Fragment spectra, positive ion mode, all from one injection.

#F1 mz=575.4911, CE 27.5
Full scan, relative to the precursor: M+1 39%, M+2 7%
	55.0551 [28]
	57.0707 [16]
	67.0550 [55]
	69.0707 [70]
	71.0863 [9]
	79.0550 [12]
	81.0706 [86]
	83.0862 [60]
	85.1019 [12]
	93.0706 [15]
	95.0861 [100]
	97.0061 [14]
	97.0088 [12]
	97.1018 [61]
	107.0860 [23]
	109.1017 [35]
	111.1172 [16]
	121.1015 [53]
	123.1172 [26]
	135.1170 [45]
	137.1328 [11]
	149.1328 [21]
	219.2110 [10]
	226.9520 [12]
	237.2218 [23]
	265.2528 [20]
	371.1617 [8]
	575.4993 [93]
Low-mass fragments fit 149.1328 C11H17+, 137.1328 C10H17+, 135.1170 C10H15+, 123.1172 C9H15+, 121.1015 C9H13+, 111.1172 C8H15+, 109.1017 C8H13+, 107.0860 C8H11+, 97.1018 C7H13+, 95.0861 C7H11+, 93.0706 C7H9+, 85.1019 C6H13+, 83.0862 C6H11+, 81.0706 C6H9+, 79.0550 C6H7+, 71.0863 C5H11+, 69.0707 C5H9+, 67.0550 C5H7+, 57.0707 C4H9+, 55.0551 C4H7+. Tentative formulas, best first: C33H67O7+ 0.36; C34H63N4O3+ 0.21. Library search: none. Observed at 710 s.

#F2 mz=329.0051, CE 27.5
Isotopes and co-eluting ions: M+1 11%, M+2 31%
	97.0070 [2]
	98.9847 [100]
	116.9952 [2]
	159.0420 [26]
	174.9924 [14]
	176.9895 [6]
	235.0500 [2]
Tentative composition C9H19Cl3O4P+. What was isolated is the M+2 isotope of that ion. Observed at 712 s.

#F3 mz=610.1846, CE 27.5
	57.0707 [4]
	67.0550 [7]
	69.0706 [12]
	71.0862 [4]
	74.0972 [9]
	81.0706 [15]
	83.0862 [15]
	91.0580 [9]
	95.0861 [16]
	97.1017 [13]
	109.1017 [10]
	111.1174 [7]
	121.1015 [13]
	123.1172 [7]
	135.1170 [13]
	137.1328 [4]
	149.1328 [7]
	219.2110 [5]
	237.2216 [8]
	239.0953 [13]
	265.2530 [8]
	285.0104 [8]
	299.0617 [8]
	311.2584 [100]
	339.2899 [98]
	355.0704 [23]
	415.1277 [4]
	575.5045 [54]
Likely siloxane background ion. This scan alone may not settle the call. (p = 0.93) The spectrum may be mixed. Observed at 712 s.

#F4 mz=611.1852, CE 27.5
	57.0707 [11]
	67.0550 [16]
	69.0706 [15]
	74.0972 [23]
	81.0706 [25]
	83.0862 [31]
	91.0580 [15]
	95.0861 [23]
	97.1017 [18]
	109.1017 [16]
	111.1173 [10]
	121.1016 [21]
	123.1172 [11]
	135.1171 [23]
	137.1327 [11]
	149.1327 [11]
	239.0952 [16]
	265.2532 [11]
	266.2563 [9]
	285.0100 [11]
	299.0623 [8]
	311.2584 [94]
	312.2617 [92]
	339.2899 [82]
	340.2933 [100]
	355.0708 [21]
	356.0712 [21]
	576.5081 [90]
Low-mass fragments fit 149.1327 C11H17+, 137.1327 C10H17+, 135.1171 C10H15+, 123.1172 C9H15+, 121.1016 C9H13+, 111.1173 C8H15+, 109.1017 C8H13+, 97.1017 C7H13+, 95.0861 C7H11+, 83.0862 C6H11+, 81.0706 C6H9+, 74.0972 C4H12N+, 69.0706 C5H9+, 67.0550 C5H7+, 57.0707 C4H9+. Formula: undetermined. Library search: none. The spectrum may be mixed. Observed at 714 s.

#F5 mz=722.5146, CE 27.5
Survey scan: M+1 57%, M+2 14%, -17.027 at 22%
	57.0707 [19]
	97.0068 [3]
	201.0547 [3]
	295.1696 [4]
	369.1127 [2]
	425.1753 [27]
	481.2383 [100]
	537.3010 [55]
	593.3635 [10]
Tentative formulas, best first: C48H68NO4+ 0.57. Assuming C48H68NO4+: fragment formulas: 593.3635 C40H49O4+, 537.3010 C36H41O4+, 481.2383 C32H33O4+, 425.1753 C28H25O4+, 295.1696 C20H23O2+, 57.0707 C4H9+. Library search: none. Observed at 715 s.

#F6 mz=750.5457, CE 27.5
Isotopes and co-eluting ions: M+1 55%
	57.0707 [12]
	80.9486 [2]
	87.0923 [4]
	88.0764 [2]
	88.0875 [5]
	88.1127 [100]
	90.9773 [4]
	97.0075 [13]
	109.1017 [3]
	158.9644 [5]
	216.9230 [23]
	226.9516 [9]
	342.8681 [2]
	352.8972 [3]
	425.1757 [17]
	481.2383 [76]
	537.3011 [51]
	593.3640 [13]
Low-mass fragments fit 88.1127 C5H14N+, 88.0875 C3H10N3+, 57.0707 C4H9+. Formula: undetermined. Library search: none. Observed at 715 s.

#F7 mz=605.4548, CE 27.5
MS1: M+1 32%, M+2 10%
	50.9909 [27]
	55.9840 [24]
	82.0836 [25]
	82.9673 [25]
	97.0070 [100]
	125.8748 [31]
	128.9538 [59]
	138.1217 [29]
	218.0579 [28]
Composition C35H66KO5+; not identified further. This ion alone may not settle the call. Much of the strong signal is not assigned to this ion. Observed at 716 s.

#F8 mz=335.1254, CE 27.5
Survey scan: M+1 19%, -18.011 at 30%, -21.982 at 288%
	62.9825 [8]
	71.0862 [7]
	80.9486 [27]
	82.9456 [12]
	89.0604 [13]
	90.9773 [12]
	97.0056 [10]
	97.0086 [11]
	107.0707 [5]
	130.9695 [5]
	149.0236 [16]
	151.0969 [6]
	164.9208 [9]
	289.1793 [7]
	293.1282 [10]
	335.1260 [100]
Composition C19H20NaO4+; not identified further. This ion alone may not settle the call. Observed at 717 s.

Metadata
Organism or sample type: Homo sapiens
Acquired on: Thermo Q Exactive Orbitrap
Treatment: adipogenic differentiation cocktail
Material: Adipocyte spheroids
Method: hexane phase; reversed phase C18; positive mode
Extract: hexane phase
Time: day 12
Strain: TERT-hWA
Study: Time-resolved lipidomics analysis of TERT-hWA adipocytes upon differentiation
